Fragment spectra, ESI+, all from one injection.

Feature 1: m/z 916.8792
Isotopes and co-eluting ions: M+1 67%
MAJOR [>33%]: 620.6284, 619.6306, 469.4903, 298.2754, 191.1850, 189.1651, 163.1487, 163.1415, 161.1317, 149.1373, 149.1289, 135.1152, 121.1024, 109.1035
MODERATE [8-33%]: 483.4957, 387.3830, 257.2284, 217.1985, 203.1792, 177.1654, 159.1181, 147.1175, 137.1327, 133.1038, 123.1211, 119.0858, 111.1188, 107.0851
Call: Fragments with one fitting formula: 163.1487 C12H19+, 147.1175 C11H15+, 137.1327 C10H17+, 119.0858 C9H11+, 107.0851 C8H11+. Eluted at 11.0 min. CE 20.

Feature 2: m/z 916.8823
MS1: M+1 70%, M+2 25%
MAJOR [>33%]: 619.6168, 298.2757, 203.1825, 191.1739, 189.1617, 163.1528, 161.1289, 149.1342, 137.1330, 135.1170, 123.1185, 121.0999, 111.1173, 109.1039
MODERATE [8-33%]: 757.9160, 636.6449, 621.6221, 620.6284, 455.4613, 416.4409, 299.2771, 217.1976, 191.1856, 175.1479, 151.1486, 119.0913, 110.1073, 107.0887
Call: Fragments with one fitting formula: 151.1486 C11H19+, 137.1330 C10H17+, 111.1173 C8H15+. Eluted at 11.0 min. CE 20.

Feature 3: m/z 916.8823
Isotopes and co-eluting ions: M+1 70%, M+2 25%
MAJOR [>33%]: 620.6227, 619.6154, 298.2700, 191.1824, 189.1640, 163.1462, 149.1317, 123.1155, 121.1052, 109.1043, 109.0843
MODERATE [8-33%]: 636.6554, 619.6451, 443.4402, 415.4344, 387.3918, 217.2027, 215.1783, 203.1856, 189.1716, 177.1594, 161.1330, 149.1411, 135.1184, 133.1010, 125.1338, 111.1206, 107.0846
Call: Fragments with one fitting formula: 161.1330 C12H17+, 133.1010 C10H13+. Eluted at 11.0 min. CE 20.

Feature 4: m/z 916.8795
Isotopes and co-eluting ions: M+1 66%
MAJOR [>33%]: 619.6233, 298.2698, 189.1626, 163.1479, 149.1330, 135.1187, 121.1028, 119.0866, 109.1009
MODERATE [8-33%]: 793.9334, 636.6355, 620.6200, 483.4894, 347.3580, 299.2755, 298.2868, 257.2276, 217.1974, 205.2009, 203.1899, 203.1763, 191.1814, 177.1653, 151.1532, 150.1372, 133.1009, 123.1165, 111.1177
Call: Fragments with one fitting formula: 163.1479 C12H19+, 149.1330 C11H17+, 133.1009 C10H13+, 123.1165 C9H15+, 119.0866 C9H11+, 111.1177 C8H15+, 109.1009 C8H13+. Eluted at 11.0 min. CE 20.

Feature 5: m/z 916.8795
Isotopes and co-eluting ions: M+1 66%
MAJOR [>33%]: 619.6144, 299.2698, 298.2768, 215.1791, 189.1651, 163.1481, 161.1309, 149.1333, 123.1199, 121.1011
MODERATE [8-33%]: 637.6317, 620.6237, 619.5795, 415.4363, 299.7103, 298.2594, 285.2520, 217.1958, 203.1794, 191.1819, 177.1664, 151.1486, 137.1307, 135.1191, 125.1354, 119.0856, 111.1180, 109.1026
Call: Fragments with one fitting formula: 163.1481 C12H19+, 151.1486 C11H19+, 149.1333 C11H17+, 119.0856 C9H11+, 111.1180 C8H15+. Eluted at 11.0 min. CE 20.

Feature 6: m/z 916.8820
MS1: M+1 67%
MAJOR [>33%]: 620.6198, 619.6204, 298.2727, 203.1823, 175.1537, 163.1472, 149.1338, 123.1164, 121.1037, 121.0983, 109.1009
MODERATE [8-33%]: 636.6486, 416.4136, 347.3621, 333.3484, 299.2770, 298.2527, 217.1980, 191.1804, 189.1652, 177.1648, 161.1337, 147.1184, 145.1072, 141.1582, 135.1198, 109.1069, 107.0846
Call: Fragments with one fitting formula: 145.1072 C5H13N4O+, 123.1164 C9H15+, 109.1009 C8H13+. Eluted at 11.0 min. CE 20.

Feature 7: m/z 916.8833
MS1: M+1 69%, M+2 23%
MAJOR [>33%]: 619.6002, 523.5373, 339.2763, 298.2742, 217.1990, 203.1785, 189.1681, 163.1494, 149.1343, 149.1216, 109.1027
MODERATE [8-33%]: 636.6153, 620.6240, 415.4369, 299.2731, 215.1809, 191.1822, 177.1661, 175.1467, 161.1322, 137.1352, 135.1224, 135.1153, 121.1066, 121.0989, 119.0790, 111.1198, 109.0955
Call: Fragments with one fitting formula: 161.1322 C12H17+. Eluted at 11.0 min. CE 20.

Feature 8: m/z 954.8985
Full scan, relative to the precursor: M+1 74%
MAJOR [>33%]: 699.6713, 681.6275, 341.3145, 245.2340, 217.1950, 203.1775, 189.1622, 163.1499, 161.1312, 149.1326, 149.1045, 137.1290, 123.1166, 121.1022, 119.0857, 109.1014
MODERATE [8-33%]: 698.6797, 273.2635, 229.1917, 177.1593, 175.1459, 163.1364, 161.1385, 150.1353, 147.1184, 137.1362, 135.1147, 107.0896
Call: Fragments with one fitting formula: 161.1385 C6H17N4O+, 149.1326 C11H17+, 123.1166 C9H15+, 119.0857 C9H11+, 109.1014 C8H13+. Eluted at 11.0 min. CE 20.

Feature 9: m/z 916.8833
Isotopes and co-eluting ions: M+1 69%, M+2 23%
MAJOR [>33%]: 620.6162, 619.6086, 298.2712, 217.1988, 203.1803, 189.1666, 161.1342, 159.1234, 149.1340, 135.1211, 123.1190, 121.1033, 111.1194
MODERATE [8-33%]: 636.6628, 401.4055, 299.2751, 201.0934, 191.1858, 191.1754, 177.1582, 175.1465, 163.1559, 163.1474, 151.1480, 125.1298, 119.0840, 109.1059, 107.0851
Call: Fragments with one fitting formula: 163.1559 C6H19N4O+, 151.1480 C11H19+, 107.0851 C8H11+. Eluted at 11.0 min. CE 20.

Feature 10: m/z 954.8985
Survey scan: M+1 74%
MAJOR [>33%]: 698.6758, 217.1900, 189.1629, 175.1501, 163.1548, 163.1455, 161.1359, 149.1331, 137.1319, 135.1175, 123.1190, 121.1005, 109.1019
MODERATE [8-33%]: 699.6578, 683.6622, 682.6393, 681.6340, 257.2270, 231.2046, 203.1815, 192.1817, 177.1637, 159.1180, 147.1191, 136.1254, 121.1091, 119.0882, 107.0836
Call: Fragments with one fitting formula: 163.1548 C6H19N4O+, 149.1331 C11H17+, 109.1019 C8H13+. Eluted at 11.0 min. CE 20.

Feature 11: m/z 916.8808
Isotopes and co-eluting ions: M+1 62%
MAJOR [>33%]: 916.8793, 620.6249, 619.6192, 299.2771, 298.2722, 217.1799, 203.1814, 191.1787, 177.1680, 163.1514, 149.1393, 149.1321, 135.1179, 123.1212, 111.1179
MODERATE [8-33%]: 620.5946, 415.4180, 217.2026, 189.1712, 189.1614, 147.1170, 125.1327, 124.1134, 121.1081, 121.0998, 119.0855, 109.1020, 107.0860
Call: Fragments with one fitting formula: 149.1393 C5H17N4O+, 149.1321 C11H17+, 147.1170 C11H15+, 125.1327 C9H17+, 119.0855 C9H11+, 111.1179 C8H15+, 109.1020 C8H13+, 107.0860 C8H11+. Eluted at 11.0 min. CE 20.

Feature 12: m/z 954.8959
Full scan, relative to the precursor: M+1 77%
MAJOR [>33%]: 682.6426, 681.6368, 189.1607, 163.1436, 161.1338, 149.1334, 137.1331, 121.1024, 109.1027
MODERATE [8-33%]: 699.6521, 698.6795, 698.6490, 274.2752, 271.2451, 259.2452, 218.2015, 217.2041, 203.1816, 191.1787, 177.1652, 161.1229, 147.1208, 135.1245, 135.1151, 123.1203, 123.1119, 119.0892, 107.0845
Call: Fragments with one fitting formula: 149.1334 C11H17+, 137.1331 C10H17+. Eluted at 11.0 min. CE 20.

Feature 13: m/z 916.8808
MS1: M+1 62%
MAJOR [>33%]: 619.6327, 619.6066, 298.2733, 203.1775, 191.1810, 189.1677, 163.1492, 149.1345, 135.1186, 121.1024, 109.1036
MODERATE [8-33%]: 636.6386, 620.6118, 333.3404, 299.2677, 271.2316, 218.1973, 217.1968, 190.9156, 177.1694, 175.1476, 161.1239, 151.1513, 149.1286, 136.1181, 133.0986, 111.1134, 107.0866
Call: Fragments with one fitting formula: 163.1492 C12H19+, 107.0866 C8H11+. Eluted at 11.0 min. CE 20.

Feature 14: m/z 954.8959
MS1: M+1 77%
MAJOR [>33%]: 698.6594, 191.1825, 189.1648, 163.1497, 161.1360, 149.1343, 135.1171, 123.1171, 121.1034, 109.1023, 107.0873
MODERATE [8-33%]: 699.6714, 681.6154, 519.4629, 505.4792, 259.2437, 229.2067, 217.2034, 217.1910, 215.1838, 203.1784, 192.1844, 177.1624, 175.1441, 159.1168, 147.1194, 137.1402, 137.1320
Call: Fragments with one fitting formula: 159.1168 C12H15+, 137.1320 C10H17+, 123.1171 C9H15+, 109.1023 C8H13+. Eluted at 11.0 min. CE 20.

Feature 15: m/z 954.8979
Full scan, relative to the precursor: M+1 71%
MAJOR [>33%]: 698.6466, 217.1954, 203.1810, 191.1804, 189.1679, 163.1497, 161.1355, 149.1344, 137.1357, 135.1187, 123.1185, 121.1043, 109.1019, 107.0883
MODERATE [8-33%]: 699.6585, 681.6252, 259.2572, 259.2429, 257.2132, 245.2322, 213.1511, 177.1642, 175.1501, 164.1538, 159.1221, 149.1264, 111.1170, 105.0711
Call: Fragments with one fitting formula: 111.1170 C8H15+, 109.1019 C8H13+, 105.0711 C8H9+. Eluted at 11.1 min. CE 20.

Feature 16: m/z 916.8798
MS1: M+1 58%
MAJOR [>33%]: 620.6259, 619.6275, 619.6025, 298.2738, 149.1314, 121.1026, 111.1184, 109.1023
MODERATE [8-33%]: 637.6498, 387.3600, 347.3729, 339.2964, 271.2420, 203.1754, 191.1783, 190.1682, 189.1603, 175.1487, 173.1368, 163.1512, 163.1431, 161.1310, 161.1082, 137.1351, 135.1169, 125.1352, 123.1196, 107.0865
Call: Fragments with one fitting formula: 163.1431 C7H19N2O2+, 109.1023 C8H13+, 107.0865 C8H11+. Eluted at 11.1 min. CE 20.

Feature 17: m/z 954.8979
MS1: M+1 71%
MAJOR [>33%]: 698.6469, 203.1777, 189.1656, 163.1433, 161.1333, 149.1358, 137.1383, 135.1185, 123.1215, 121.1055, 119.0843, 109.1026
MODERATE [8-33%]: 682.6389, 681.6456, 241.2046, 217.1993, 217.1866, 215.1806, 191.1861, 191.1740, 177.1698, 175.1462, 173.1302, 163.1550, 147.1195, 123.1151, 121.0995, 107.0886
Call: Fragments with one fitting formula: 163.1550 C6H19N4O+, 163.1433 C7H19N2O2+, 161.1333 C12H17+. Eluted at 11.1 min. CE 20.

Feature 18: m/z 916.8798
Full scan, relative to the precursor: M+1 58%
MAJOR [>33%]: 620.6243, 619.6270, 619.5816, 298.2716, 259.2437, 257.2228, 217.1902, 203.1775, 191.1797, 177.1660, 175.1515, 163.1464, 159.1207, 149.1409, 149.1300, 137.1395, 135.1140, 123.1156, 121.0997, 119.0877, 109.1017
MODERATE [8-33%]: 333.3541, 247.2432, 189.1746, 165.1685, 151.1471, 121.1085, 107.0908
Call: Fragments with one fitting formula: 109.1017 C8H13+. Eluted at 11.1 min. CE 20.

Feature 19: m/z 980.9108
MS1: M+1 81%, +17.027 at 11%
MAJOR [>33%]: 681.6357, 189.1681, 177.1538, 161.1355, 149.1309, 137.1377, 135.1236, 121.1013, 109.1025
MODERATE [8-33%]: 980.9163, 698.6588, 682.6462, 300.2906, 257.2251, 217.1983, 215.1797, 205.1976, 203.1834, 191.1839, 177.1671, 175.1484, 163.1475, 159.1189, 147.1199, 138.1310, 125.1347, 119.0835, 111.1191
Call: No annotation. Eluted at 11.1 min. CE 20.

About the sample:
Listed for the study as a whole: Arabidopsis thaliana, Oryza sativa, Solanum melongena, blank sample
Mass spectrometer: Waters XEVO-G2QTOF
Title: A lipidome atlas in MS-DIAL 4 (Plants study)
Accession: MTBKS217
